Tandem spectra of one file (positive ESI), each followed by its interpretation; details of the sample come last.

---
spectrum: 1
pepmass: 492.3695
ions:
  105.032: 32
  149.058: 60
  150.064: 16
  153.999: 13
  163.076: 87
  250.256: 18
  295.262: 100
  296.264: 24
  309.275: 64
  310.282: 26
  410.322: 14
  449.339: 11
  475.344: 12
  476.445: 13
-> Likely formula C29H46O5 ([M+NH4]+, ion C29H50NO5+). (p = 0.89). Observed at 531 s.
Candidates for C29H46O5 [M+NH4]+, with the chance of each: 2-[2-[(Z)-octadec-9-enoyl]oxyethoxy]ethyl benzoate, CCCCCCCCC=CCCCCCCCC(=O)OCCOCCOC(=O)c1ccccc1, p=0.51; 2-[1-[(Z)-octadec-9-enoyl]oxyethoxy]ethyl benzoate, CCCCCCCCC=CCCCCCCCC(=O)OC(C)OCCOC(=O)c1ccccc1, p=0.03; other, p=0.46
Assigned peaks: 105.032 C7H5O+; 149.058 C9H9O2+; 163.076 C10H11O2+; 295.262 C19H35O2+; 309.275 C20H37O2+; 410.322 C24H44NO4+ loss of C5H6O; 475.344 C29H47O5+ loss of NH3

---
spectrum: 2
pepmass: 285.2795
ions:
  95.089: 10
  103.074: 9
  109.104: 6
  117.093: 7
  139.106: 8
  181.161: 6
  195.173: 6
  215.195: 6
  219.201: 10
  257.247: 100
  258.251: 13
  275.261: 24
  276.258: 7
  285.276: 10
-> Tentatively ethyl hexadecanoate, CCCCCCCCCCCCCCCC(=O)OCC or a related isomer (C18H36O2, [M+H]+). Class: Fatty Acyls. (p = 0.56). Observed at 533 s.
Candidates for C18H36O2 [M+H]+, with the chance of each: ethyl hexadecanoate, CCCCCCCCCCCCCCCC(=O)OCC, p=0.56; stearic acid, CCCCCCCCCCCCCCCCCC(=O)O, p=0.08; other, p=0.36
Assigned peaks: 103.074 C5H11O2+; 257.247 C16H33O2+ loss of C2H4; 285.276 C18H37O2+ precursor

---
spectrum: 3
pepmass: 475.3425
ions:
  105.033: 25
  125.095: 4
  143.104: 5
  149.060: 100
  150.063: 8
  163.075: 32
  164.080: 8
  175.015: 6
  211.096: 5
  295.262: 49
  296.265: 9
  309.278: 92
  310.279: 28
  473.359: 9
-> Tentatively 2-[2-[(Z)-octadec-9-enoyl]oxyethoxy]ethyl benzoate, CCCCCCCCC=CCCCCCCCC(=O)OCCOCCOC(=O)c1ccccc1 or a related isomer (C29H46O5, [M+H]+). (p = 0.62). Observed at 534 s.
Candidates for C29H46O5 [M+H]+, with the chance of each: 2-[2-[(Z)-octadec-9-enoyl]oxyethoxy]ethyl benzoate, CCCCCCCCC=CCCCCCCCC(=O)OCCOCCOC(=O)c1ccccc1, p=0.62; other, p=0.38
Assigned peaks: 105.033 C7H5O+; 125.095 C8H13O+; 149.060 C9H9O2+; 163.075 C10H11O2+; 211.096 C11H15O4+; 295.262 C19H35O2+; 309.278 C20H37O2+

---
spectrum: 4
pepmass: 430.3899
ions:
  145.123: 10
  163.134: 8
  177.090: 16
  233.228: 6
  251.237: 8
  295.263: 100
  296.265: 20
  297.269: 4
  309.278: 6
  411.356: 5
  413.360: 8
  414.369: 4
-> Tentative composition C25H52NO4+. Some main peaks are unassigned, so the spectrum may be mixed. Observed at 535 s.

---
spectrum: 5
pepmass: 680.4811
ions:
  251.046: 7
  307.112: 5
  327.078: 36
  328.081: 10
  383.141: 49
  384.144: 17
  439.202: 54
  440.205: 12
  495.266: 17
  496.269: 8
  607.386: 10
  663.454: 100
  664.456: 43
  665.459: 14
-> Likely Tris(2,4-di-tert-butylphenyl)phosphate, CC(C)(C)c1ccc(OP(=O)(Oc2ccc(C(C)(C)C)cc2C(C)(C)C)Oc2ccc(C(C)(C)C)cc2C(C)(C)C)c(C(C)(C)C)c1 (C42H63O4P, [M+NH4]+). (p = 0.84). Observed at 536 s.
Candidates for C42H63O4P [M+NH4]+, with the chance of each: Tris(2,4-di-tert-butylphenyl)phosphate, CC(C)(C)c1ccc(OP(=O)(Oc2ccc(C(C)(C)C)cc2C(C)(C)C)Oc2ccc(C(C)(C)C)cc2C(C)(C)C)c(C(C)(C)C)c1, p=0.84; other, p=0.16
Assigned peaks: 307.112 C23H15O+; 383.141 C22H24O4P+; 439.202 C26H32O4P+; 495.266 C30H40O4P+; 607.386 C38H56O4P+ loss of C4H11N; 663.454 C42H64O4P+ loss of NH3

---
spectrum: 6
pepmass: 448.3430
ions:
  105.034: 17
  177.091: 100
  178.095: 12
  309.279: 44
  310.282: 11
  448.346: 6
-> Tentatively 1-octadec-9-enoyloxyethyl benzoate, CCCCCCCCC=CCCCCCCCC(=O)OC(C)OC(=O)c1ccccc1 or a related isomer (C27H42O4, [M+NH4]+). (p = 0.50). Observed at 536 s.
Assigned peaks: 105.034 C7H5O+; 177.091 C11H13O2+; 309.279 C20H37O2+

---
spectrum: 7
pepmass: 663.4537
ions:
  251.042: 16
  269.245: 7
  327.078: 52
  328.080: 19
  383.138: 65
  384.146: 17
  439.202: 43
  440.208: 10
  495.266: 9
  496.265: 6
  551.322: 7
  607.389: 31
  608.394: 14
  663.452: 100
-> Likely Tris(2,4-di-tert-butylphenyl)phosphate, CC(C)(C)c1ccc(OP(=O)(Oc2ccc(C(C)(C)C)cc2C(C)(C)C)Oc2ccc(C(C)(C)C)cc2C(C)(C)C)c(C(C)(C)C)c1 (C42H63O4P, [M+H]+). (p = 0.73). Observed at 537 s.
Candidates for C42H63O4P [M+H]+, with the chance of each: Tris(2,4-di-tert-butylphenyl)phosphate, CC(C)(C)c1ccc(OP(=O)(Oc2ccc(C(C)(C)C)cc2C(C)(C)C)Oc2ccc(C(C)(C)C)cc2C(C)(C)C)c(C(C)(C)C)c1, p=0.73; other, p=0.27
Assigned peaks: 383.138 C22H24O4P+; 439.202 C26H32O4P+; 495.266 C30H40O4P+; 551.322 C34H48O4P+; 607.389 C38H56O4P+ loss of C4H8; 663.452 C42H64O4P+ precursor

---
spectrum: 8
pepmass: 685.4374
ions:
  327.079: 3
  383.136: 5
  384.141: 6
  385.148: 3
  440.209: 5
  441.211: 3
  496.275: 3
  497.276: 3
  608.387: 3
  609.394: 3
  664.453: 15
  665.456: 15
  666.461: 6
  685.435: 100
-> Tentative composition C42H63NaO4P+. This ion alone may not settle the call. Observed at 538 s.

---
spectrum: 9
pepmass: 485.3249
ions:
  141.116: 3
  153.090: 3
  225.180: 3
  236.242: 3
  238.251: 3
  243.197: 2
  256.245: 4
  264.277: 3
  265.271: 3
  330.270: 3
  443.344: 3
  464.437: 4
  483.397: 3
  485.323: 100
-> Composition C28H46NaO5+; not identified further. This ion alone may not settle the call. Observed at 538 s.

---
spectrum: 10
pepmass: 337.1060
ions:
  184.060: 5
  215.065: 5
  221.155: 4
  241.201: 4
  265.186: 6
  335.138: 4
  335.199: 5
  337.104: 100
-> Tentative composition C18H18NaO5+. This ion alone may not settle the call. Observed at 538 s.

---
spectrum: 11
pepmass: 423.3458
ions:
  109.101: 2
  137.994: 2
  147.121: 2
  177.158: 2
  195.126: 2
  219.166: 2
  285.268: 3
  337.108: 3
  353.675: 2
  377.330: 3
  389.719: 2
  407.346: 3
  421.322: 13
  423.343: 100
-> Tentative composition C24H48NaO4+. This ion alone may not settle the call. Observed at 542 s.

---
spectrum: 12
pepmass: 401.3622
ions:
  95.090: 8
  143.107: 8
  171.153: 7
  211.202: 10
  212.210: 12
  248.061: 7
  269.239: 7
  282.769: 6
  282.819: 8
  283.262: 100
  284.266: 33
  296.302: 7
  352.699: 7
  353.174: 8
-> Tentative composition C24H49O4+. (p = 0.55). Observed at 542 s.
Candidates for C24H48O4 [M+H]+, with the chance of each: 2-(2-butoxyethoxy)ethyl hexadecanoate, CCCCCCCCCCCCCCCC(=O)OCCOCCOCCCC, p=0.20; 2-(2-butoxyethoxy)ethyl 2-hexyldecanoate, CCCCCCCCC(CCCCCC)C(=O)OCCOCCOCCCC, p=0.07; other, p=0.73
Assigned peaks: 143.107 C8H15O2+; 211.202 C14H27O+; 283.262 C18H35O2+

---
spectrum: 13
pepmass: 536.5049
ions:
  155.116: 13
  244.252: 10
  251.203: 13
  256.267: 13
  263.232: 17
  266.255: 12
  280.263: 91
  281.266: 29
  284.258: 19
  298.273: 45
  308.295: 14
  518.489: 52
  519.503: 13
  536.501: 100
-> Composition C34H66NO3+; not identified further. (p = 0.98). Observed at 545 s.
Assigned peaks: 280.263 C18H34NO+; 284.258 C17H34NO2+; 298.273 C18H36NO2+; 308.295 C20H38NO+; 518.489 C34H64NO2+ loss of H2O; 536.501 C34H66NO3+ precursor

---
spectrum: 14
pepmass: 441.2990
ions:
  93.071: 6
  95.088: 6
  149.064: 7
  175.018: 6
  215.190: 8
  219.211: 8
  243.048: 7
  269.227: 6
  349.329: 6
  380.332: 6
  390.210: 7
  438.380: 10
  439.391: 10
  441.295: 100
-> Tentative composition C26H42NaO4+. This ion alone may not settle the call. Observed at 546 s.

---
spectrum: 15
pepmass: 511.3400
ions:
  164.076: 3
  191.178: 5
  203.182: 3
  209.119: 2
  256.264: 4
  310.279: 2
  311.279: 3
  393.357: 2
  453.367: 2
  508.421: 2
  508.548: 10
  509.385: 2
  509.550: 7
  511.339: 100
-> Tentative composition C30H48NaO5+. This ion alone may not settle the call. Observed at 546 s.

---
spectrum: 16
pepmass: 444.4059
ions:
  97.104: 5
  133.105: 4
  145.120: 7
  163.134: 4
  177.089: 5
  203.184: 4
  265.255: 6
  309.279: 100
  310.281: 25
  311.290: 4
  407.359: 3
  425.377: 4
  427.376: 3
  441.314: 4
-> Composition C26H54NO4+; not identified further. Some main peaks are unassigned, so the spectrum may be mixed. Observed at 549 s.

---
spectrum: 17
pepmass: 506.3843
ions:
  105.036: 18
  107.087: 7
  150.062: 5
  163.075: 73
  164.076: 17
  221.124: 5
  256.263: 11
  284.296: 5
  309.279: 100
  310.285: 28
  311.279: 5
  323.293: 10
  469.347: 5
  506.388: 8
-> Tentative composition C30H52NO5+. (p = 0.66). Observed at 551 s.
Assigned peaks: 163.075 C10H11O2+; 256.263 C16H34NO+; 284.296 C18H38NO+; 309.279 C20H37O2+; 323.293 C21H39O2+

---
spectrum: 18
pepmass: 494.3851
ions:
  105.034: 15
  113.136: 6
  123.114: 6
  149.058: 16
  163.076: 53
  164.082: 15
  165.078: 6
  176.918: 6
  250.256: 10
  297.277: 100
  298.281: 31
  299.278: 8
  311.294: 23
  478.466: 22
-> Likely formula C29H48O5 ([M+NH4]+, ion C29H52NO5+). Class: Benzene and substituted derivatives. A better scan would help confirm this. (p = 0.83). Observed at 554 s.
Candidates for C29H48O5 [M+NH4]+, with the chance of each: CCCCCCCCCCCCCCCC(=O)OCC(C)OCC(C)OC(=O)c1ccccc1 (in silico), p=0.15; other, p=0.85
Assigned peaks: 105.034 C7H5O+; 123.114 C9H15+; 149.058 C9H9O2+; 163.076 C10H11O2+; 297.277 C19H37O2+; 311.294 C20H39O2+

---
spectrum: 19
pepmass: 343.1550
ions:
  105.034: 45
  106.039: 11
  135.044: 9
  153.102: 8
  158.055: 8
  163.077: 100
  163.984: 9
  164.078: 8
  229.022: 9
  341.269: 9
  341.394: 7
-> Composition C20H23O5+; not identified further. Some main peaks are unassigned, so the spectrum may be mixed. Observed at 555 s.

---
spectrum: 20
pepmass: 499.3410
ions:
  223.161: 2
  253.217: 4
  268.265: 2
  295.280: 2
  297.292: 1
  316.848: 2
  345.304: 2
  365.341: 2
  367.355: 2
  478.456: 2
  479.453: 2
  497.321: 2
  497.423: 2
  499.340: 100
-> Composition C29H48NaO5+; not identified further. This ion alone may not settle the call. Observed at 555 s.

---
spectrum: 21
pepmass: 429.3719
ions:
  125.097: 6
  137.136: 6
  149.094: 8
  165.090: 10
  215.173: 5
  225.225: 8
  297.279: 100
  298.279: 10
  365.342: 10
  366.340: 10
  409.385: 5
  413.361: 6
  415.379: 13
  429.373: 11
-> Tentative composition C29H49O2+. A better scan would help confirm this. (p = 0.76). Observed at 558 s.
Assigned peaks: 125.097 C8H13O+; 149.094 C10H13O+; 165.090 C10H13O2+; 297.279 C19H37O2+; 365.342 C24H45O2+ loss of C5H4; 429.373 C29H49O2+ precursor

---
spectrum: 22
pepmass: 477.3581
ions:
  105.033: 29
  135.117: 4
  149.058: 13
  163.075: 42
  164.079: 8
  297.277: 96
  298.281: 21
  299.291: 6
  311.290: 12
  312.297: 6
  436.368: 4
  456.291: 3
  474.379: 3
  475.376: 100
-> Composition C29H49O5+; not identified further. This ion alone may not settle the call. (p = 0.91). Observed at 560 s.
Assigned peaks: 105.033 C7H5O+; 135.117 C10H15+; 149.058 C9H9O2+; 163.075 C10H11O2+; 297.277 C19H37O2+; 299.291 C19H39O2+; 311.290 C20H39O2+

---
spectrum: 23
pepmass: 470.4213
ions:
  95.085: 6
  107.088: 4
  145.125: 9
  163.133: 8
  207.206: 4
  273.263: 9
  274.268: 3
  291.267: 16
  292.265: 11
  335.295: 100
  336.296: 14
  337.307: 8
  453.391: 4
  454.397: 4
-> Tentative composition C28H56NO4+. Some main peaks are unassigned, so the spectrum may be mixed. Observed at 560 s.

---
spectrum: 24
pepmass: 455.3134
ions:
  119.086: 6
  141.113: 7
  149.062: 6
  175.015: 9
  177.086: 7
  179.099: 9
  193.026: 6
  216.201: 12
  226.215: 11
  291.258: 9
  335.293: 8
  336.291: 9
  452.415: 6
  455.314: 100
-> Tentative composition C27H44NaO4+. This ion alone may not settle the call. Observed at 561 s.

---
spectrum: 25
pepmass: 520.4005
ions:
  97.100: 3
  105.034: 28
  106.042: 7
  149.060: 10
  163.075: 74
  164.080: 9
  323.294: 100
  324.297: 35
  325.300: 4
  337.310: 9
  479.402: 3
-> Likely formula C31H50O5 ([M+NH4]+, ion C31H54NO5+). (p = 0.73). Observed at 562 s.
Assigned peaks: 105.034 C7H5O+; 149.060 C9H9O2+; 163.075 C10H11O2+; 323.294 C21H39O2+; 337.310 C22H41O2+

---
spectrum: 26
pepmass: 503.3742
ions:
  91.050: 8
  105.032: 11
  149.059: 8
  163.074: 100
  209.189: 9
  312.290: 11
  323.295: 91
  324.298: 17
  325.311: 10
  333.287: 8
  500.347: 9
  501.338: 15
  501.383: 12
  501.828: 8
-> Tentative composition C31H51O5+. (p = 0.57). Observed at 563 s.
Assigned peaks: 105.032 C7H5O+; 149.059 C9H9O2+; 163.074 C10H11O2+; 209.189 C14H25O+; 323.295 C21H39O2+; 325.311 C21H41O2+

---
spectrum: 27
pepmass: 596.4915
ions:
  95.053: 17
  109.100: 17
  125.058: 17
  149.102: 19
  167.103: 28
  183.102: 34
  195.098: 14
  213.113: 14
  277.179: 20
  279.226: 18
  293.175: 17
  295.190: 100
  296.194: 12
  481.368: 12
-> Tentative composition C35H66NO6+. (p = 0.57). Observed at 567 s.
Assigned peaks: 109.100 C8H13+; 125.058 C7H9O2+; 183.102 C10H15O3+; 195.098 C11H15O3+; 277.179 C17H25O3+; 293.175 C17H25O4+; 295.190 C17H27O4+

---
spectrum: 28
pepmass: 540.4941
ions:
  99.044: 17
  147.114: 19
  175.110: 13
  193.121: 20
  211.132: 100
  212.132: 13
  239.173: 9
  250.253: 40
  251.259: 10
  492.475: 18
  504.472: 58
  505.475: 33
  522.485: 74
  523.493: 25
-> Tentative composition C33H66NO4+. A better scan would help confirm this. (p = 0.86). Observed at 568 s.
Assigned peaks: 99.044 C5H7O2+; 175.110 C12H15O+; 193.121 C12H17O2+; 211.132 C12H19O3+; 250.253 C17H32N+; 492.475 C32H62NO2+ loss of CH4O2; 504.472 C33H62NO2+ loss of 2 H2O; 522.485 C33H64NO3+ loss of H2O

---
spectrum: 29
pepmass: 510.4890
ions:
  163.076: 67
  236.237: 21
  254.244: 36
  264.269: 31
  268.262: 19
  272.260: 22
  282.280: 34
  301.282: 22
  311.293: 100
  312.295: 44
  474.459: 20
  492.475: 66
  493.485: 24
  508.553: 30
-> Tentative composition C32H64NO3+. (p = 0.81). Observed at 572 s.
Assigned peaks: 236.237 C16H30N+; 254.244 C16H32NO+; 264.269 C18H34N+; 268.262 C17H34NO+; 272.260 C16H34NO2+; 282.280 C18H36NO+; 311.293 C20H39O2+; 474.459 C32H60NO+ loss of 2 H2O; 492.475 C32H62NO2+ loss of H2O

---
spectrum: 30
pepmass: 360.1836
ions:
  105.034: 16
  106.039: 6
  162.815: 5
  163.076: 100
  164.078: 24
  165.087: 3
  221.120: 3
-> [M+NH4]+ of C20H22O5; probably Di(propylene glycol) dibenzoate, CC(COCC(C)OC(=O)c1ccccc1)OC(=O)c1ccccc1 or a near isomer. Class: Benzene and substituted derivatives. (p = 0.81). Observed at 578 s.
Candidates for C20H22O5 [M+NH4]+, with the chance of each: Di(propylene glycol) dibenzoate, CC(COCC(C)OC(=O)c1ccccc1)OC(=O)c1ccccc1, p=0.34; 2-(2-benzoyloxypropoxy)propyl benzoate, CC(COC(=O)c1ccccc1)OCC(C)OC(=O)c1ccccc1, p=0.14; 2-(1-benzoyloxypropan-2-yloxy)propyl benzoate, CC(COC(=O)c1ccccc1)OC(C)COC(=O)c1ccccc1, p=0.06; 3-(3-benzoyloxypropoxy)propyl benzoate, O=C(OCCCOCCCOC(=O)c1ccccc1)c1ccccc1, p=0.04; other, p=0.42
Assigned peaks: 105.034 C7H5O+; 163.076 C10H11O2+

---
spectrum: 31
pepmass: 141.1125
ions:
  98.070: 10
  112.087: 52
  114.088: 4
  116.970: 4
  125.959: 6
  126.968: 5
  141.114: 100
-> Likely formula C6H12N4 ([M+H]+, ion C6H13N4+). A better scan would help confirm this. (p = 0.76). Observed at 580 s.
Candidates for C6H12N4 [M+H]+, with the chance of each: Methenamine, C1N2CN3CN1CN(C2)C3, p=0.22; 1,3,5,7-tetrazatricyclo[5.1.1.13,5]decane, C1N2CN1CN1CN(C1)C2, p=0.13; 1,3,5-triazatricyclo[3.3.1.03,7]nonan-7-amine, NC12CN3CN(CN1C3)C2, p=0.03; other, p=0.62
Assigned peaks: 98.070 C4H8N3+ loss of C2H5N; 112.087 C5H10N3+ loss of CH3N; 141.114 C6H13N4+ precursor

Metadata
Species: Homo sapiens
MS platform: maXis
Sample metadata: material: skin swab
Data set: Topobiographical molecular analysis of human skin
